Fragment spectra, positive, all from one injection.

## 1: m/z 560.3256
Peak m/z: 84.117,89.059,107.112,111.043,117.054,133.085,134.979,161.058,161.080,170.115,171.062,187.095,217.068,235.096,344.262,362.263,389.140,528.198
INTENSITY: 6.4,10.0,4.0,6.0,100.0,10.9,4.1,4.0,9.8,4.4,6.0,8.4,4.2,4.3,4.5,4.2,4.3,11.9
label: -,C4H9O2+,-,C6H7O2+,C5H9O3+,C6H13O3+,-,-,C7H13O4+,-,-,C9H15O4+,C9H13O6+,C13H15O4+,-,-,-,-
Result: Ion C24H50NO13+, likely [M+NH4]+ of C24H46O13; structure open. This scan alone may not settle the call. Confidence 0.92. Observed at 306 s.
Structure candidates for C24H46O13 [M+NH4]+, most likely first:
  CCOC(=O)CCOCCOCCOCCOCCOCCOCCOCCOCCOCC(=O)OC 0.09
  COC(=O)CCCOCCOCCOCCOCCOCCOCCOCCOCCOCC(=O)OC (in silico) 0.04
  COC(=O)COCCOCCOCCOCCOCCOCCOCCOCCOCCOCC(C)=O (in silico) 0.03
  none of these 0.84

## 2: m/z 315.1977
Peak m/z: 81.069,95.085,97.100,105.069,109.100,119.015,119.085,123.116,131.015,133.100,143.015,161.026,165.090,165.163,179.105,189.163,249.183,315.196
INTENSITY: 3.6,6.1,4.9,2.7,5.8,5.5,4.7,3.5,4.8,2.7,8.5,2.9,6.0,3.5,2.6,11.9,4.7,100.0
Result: Candidate ion formulas, none certain: C17H31O3S+, score 0.62. Under C17H31O3S+: main product ions: 249.183 C16H25O2+, 189.163 C14H21+, 179.105 C11H15O2+, 165.163 C12H21+, 165.090 C10H13O2+, 161.026 C6H9O3S+, 143.015 C6H7O2S+, 133.100 C10H13+, 131.015 C5H7O2S+, 123.116 C9H15+, 119.085 C9H11+, 119.015 C4H7O2S+, 109.100 C8H13+, 105.069 C8H9+, 97.100 C7H13+, 95.085 C7H11+, 81.069 C6H9+. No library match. Observed at 307 s.

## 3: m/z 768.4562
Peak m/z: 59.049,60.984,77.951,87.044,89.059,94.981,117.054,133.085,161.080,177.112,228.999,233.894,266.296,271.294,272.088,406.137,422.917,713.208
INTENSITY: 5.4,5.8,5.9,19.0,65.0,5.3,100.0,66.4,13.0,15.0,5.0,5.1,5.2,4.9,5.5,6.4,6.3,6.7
label: C3H7O+,-,-,C4H7O2+,C4H9O2+,-,C5H9O3+,C6H13O3+,C7H13O4+,-,-,-,-,-,-,-,-,-
Result: Tentatively COC(=O)COCCOCCOCCOCCOCCOCCOCCOCCOCCOCCOCCOCCOCCOCCOCCO (C33H66O18, [M+NH4]+). Likely class: Carboxylic acids and derivatives. Confidence 0.50. Observed at 308 s.
Structure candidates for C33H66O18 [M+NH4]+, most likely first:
  COC(=O)COCCOCCOCCOCCOCCOCCOCCOCCOCCOCCOCCOCCOCCOCCOCCO 0.50
  O=C(O)CCOCCOCCOCCOCCOCCOCCOCCOCCOCCOCCOCCOCCOCCOCCOCCO 0.09
  none of these 0.41

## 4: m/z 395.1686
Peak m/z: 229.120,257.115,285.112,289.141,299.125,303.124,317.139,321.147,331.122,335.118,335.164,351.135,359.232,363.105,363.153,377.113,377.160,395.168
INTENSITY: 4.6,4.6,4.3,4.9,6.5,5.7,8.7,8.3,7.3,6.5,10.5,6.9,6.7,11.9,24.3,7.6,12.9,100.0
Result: The ion is C20H27O8+. This scan alone may not settle the call. Observed at 310 s.

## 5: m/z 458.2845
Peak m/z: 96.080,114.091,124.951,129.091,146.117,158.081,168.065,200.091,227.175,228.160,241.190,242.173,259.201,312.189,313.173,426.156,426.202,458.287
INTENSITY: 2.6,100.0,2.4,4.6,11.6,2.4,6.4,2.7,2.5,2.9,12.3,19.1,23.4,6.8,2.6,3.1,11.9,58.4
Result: Small ions: 146.117 C7H16NO2+, 114.091 C6H12NO+. Candidate ion formulas, none certain: C22H40N3O7+, score 0.34. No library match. Observed at 311 s.

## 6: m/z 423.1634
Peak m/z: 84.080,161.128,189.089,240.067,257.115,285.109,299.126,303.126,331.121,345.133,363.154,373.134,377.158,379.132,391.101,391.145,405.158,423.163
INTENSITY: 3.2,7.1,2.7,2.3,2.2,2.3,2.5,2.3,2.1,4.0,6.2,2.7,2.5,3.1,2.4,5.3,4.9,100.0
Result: Small ions: 161.128 C7H17N2O2+, 84.080 C5H10N+. Formula: undetermined. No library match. Observed at 316 s.

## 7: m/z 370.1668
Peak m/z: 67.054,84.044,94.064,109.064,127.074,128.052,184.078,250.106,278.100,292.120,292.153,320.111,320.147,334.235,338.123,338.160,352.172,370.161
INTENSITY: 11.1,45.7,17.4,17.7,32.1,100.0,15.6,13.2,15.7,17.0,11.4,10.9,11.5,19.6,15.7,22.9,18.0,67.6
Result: Precursor loses C6H6 to 292.120. Small ions: 127.074 C7H11O2+, 109.064 C7H9O+, 94.064 C6H8N+, 84.044 C4H6NO+, 67.054 C5H7+. Formula: undetermined. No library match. Observed at 318 s.

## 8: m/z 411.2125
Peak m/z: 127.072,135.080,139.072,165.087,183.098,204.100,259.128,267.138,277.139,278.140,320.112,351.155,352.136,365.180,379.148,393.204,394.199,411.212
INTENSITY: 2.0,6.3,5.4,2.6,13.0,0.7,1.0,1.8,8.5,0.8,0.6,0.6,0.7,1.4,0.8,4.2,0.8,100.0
label: -,C9H11O+,-,C6H9N6+,C6H11N6O+,C12H14NO2+,C12H15N6O+,-,C12H17N6O2+,-,-,-,-,-,-,-,-,precursor
Result: Ion C21H27N6O3+, likely [M+H]+ of C21H26N6O3; structure open. Likely class: Benzene and substituted derivatives. Confidence 0.90. Observed at 320 s.
Structure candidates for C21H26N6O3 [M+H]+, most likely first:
  CC(C)(c1ccc(O)cc1)c1ccc(OCC(O)CNc2nc(N)nc(N)n2)cc1 (in silico) 0.21
  none of these 0.79

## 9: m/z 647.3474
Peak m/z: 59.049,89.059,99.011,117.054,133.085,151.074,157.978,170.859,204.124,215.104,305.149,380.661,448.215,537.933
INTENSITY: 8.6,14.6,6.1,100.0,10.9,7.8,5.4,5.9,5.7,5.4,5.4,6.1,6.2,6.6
label: C3H7O+,C4H9O2+,-,C5H9O3+,C6H13O3+,C9H11O2+,-,-,-,-,-,-,-,-
Result: Tentatively O=C(O)CCOCCOCCOCCOCCOCCOCCOCCOCCOCCOCCOCCOCCC(=O)O (C28H54O16, [M+H]+). Confidence 0.60. Observed at 328 s.
Structure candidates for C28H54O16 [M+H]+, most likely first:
  O=C(O)CCOCCOCCOCCOCCOCCOCCOCCOCCOCCOCCOCCOCCC(=O)O 0.60
  none of these 0.40

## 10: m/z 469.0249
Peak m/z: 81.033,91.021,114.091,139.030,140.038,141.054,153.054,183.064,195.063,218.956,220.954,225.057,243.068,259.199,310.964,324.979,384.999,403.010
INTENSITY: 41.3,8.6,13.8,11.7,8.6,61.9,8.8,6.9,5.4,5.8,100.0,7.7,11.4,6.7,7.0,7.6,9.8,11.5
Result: Small ions: 153.054 C8H9O3+, 141.054 C7H9O3+, 114.091 C6H12NO+, 81.033 C5H5O+. Formula: undetermined. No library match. Observed at 329 s.

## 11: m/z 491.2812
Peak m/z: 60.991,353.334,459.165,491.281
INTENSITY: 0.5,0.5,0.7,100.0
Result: The ion is C22H44NaO10+. This ion alone may not settle the call. Observed at 338 s.

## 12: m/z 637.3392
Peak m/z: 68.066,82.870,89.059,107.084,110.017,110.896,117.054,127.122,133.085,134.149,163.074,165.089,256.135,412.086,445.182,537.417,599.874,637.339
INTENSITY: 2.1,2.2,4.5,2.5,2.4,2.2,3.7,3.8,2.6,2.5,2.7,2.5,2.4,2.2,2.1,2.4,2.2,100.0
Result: Ion formula probably C28H54NaO14+. This ion alone may not settle the call. Observed at 339 s.

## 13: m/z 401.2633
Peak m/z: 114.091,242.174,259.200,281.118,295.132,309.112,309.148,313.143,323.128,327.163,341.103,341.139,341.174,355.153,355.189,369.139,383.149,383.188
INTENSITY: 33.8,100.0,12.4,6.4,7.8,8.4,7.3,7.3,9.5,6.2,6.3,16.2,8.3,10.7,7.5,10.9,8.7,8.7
label: C6H12NO+,C13H24NO3+,C13H27N2O3+,-,-,-,-,-,-,-,-,-,-,-,-,-,-,-
Result: Ion C20H37N2O6+, likely [M+H]+ of C20H36N2O6; structure open. Likely class: Fatty Acyls. This scan alone may not settle the call. Confidence 0.92. Observed at 340 s.
Structure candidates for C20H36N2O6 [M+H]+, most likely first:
  COC(=O)CCCCCNC(=O)CCCCCNC(=O)CCCCC(=O)OC (in silico) 0.12
  none of these 0.88

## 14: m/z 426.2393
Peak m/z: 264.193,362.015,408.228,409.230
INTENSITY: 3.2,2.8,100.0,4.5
label: -,-,C23H35ClNO3+,-
Result: Ion C23H37ClNO4+, likely [M+H]+ of C23H36ClNO4; structure open. Confidence 0.72. Observed at 341 s.
Structure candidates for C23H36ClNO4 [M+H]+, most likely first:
  CC(=CCC1CCCC2(CCCC2C(C)C=CC(O)C=C(Cl)CCO)N1)C(=O)O 0.44
  none of these 0.56

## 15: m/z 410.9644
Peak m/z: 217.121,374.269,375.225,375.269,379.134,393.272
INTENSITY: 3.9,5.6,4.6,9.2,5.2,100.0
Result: Reads as inorganic or metal-containing ion. This scan alone may not settle the call. Confidence 0.78. Observed at 341 s.

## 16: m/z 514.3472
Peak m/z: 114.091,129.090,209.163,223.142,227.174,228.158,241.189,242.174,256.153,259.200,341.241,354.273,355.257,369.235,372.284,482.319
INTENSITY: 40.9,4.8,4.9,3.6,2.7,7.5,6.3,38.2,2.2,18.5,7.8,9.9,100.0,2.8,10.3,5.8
label: C6H12NO+,C7H13O2+ (*CCCCCC(=O)OC),C12H21N2O+,-,-,C12H22NO3+,C13H25N2O2+,C13H24NO3+ (*CCCCCC(=O)NCCCCCC(=O)OC),-,C13H27N2O3+ (*NCCCCCC(=O)NCCCCCC(=O)OC),C18H33N2O4+,C19H36N3O3+,C19H35N2O4+ (*CCCCCC(=O)NCCCCCC(=O)NCCCCCC(=O)OC),-,C19H38N3O4+ (*NCCCCCC(=O)NCCCCCC(=O)NCCCCCC(=O)OC),C25H44N3O6+
Result: [M+H]+ of C26H47N3O7, probably COC(=O)CCCCCNC(=O)CCCCCNC(=O)CCCCCNC(=O)CCCCC(=O)OC. Likely class: Fatty Acyls. Confidence 0.74. Observed at 348 s.
Structure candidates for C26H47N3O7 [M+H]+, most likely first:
  COC(=O)CCCCCNC(=O)CCCCCNC(=O)CCCCCNC(=O)CCCCC(=O)OC 0.74
  none of these 0.26

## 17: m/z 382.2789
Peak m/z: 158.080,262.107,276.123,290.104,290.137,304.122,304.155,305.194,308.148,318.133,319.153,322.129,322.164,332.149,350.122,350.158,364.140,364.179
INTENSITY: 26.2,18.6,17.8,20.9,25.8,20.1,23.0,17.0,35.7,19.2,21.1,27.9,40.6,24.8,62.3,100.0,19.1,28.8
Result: The ion is C18H40NO7+. This scan alone may not settle the call. Observed at 351 s.

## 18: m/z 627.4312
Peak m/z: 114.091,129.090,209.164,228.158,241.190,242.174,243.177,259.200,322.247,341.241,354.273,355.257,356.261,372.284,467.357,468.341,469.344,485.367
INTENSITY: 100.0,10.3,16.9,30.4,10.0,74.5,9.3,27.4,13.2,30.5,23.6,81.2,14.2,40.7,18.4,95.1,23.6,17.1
label: C6H12NO+,C7H13O2+,C12H21N2O+,C12H22NO3+,C13H25N2O2+,C13H24NO3+,-,C13H27N2O3+,C18H32N3O2+,C18H33N2O4+,C19H36N3O3+,C19H35N2O4+,-,C19H38N3O4+,-,C25H46N3O5+,-,C25H49N4O5+
Result: Tentatively COC(=O)CCCCCNC(=O)CCCCCNC(=O)CCCCCNC(=O)CCCCCNC(=O)CCCCC(=O)OC (C32H58N4O8, [M+H]+). Likely class: Fatty Acyls. Confidence 0.52. Observed at 354 s.
Structure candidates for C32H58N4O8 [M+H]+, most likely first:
  COC(=O)CCCCCNC(=O)CCCCCNC(=O)CCCCCNC(=O)CCCCCNC(=O)CCCCC(=O)OC 0.52
  none of these 0.48

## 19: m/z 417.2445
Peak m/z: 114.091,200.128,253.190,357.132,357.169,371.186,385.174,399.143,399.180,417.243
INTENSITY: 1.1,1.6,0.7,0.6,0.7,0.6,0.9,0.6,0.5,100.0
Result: The ion is C19H38NaO8+. This ion alone may not settle the call. Observed at 359 s.

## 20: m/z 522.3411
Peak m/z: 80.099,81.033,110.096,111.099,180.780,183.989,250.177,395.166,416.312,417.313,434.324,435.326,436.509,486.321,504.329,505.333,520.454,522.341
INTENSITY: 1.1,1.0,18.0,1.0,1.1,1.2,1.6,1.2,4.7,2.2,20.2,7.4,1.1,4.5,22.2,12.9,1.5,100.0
label: -,C5H5O+,C7H12N+,-,-,-,-,-,C26H42NO3+,-,C26H44NO4+,-,-,-,C29H46NO6+,-,-,precursor
Result: Ion formula probably C29H48NO7+. This ion alone may not settle the call. Confidence 0.64. Observed at 359 s.

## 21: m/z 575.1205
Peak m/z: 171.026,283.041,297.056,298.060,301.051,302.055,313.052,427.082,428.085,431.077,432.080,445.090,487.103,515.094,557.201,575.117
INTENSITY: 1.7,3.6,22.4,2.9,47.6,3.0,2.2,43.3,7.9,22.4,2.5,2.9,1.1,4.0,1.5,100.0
label: -,C10H12NaO8+,C11H14NaO8+,-,C10H14NaO9+,-,C13H13O9+,C16H20NaO12+,-,C15H20NaO13+,-,-,-,-,-,precursor
Result: Ion C21H28NaO17+, likely [M+Na]+ of C21H28O17; structure open. Confidence 0.85. Observed at 362 s.

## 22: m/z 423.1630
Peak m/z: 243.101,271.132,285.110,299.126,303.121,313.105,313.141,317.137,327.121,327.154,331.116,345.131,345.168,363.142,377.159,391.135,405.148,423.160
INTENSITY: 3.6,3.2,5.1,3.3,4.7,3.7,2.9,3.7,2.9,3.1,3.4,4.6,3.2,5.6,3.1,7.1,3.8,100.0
label: C15H15O3+,-,C17H17O4+,C18H19O4+,C17H19O5+,C18H17O5+,C19H21O4+,C18H21O5+,C19H19O5+,-,C18H19O6+,C19H21O6+,C20H25O5+,C19H23O7+,-,C20H23O8+,-,precursor
Result: Ion C21H27O9+, likely [M+H]+ of C21H26O9; structure open. Confidence 0.85. Observed at 364 s.

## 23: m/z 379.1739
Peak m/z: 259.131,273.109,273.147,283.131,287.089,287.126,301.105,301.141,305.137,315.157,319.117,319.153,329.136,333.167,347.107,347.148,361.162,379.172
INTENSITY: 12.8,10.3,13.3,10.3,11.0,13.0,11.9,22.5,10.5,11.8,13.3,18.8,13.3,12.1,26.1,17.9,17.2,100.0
label: C16H19O3+,-,C17H21O3+,C18H19O3+,-,C17H19O4+,C17H17O5+,C18H21O4+,C17H21O5+,C19H23O4+,-,C18H23O5+,C19H21O5+,C19H25O5+,-,-,C20H25O6+,precursor
Result: Ion C20H27O7+, likely [M+H]+ of C20H26O7; structure open. Confidence 0.93. Observed at 368 s.

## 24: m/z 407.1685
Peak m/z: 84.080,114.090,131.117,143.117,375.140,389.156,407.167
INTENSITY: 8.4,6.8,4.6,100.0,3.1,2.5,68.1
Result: The ion is C21H27O8+. This scan alone may not settle the call. Observed at 368 s.

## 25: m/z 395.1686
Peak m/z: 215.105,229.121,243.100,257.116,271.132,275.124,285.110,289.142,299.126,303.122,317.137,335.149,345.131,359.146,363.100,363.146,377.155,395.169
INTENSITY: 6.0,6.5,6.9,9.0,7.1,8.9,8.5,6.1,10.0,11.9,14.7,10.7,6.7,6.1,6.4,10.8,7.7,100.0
label: C14H15O2+,C15H17O2+,C15H15O3+,C16H17O3+,C17H19O3+,-,C17H17O4+,C17H21O4+,C18H19O4+,-,-,-,C19H21O6+,C20H23O6+,-,-,-,precursor
Result: Ion C20H27O8+, likely [M+H]+ of C20H26O8; structure open. Confidence 0.94. Observed at 369 s.

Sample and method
Source given for the study: environmental samples
Acquired on: LTQ Orbitrap Elite
Material: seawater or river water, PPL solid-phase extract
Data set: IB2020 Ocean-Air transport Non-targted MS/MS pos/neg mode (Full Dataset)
